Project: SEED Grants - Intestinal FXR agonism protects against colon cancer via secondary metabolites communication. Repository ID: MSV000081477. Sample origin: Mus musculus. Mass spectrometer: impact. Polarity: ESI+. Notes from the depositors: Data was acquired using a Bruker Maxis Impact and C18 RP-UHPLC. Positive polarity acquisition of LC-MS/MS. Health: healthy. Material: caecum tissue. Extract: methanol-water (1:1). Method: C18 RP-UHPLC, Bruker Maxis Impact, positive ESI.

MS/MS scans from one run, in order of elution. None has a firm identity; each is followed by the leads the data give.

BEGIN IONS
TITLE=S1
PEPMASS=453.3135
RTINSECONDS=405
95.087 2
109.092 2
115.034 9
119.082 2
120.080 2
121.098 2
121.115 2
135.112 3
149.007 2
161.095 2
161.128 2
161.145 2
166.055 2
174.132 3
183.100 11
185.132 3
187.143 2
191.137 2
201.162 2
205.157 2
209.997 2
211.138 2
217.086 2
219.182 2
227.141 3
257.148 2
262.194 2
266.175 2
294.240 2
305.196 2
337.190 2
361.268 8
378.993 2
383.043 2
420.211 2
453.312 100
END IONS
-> Small ions: 135.112 C5H15N2O2+, 95.087 C7H11+. No confident formula. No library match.

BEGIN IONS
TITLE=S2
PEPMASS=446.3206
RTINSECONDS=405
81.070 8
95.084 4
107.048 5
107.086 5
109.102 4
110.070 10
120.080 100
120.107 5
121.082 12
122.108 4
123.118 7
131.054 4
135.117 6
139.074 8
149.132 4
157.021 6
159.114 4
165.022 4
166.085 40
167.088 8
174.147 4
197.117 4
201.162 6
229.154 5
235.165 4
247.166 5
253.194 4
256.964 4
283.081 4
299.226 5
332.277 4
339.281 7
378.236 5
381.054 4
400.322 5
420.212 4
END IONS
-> Small ions: 135.117 C10H15+, 81.070 C6H9+. No confident formula. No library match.

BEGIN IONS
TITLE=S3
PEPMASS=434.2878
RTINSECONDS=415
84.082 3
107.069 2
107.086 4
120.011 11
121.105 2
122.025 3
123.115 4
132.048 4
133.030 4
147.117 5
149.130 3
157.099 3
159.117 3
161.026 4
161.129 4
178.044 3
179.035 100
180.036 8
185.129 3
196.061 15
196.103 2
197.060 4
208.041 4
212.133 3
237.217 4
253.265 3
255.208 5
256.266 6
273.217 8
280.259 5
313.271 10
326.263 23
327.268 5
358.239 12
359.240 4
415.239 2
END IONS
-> Ion formula probably C25H40NO5+. This scan alone may not settle the call. (p = 0.89).
Fragment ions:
  m/z 133.030 C8H5O2+
  m/z 147.117 C11H15+
  m/z 179.035 C9H7O4+
  m/z 196.061 C9H10NO4+
  m/z 197.060 C13H9O2+
  m/z 256.266 C16H34NO+
  m/z 358.239 C22H32NO3+ loss of C3H8O2
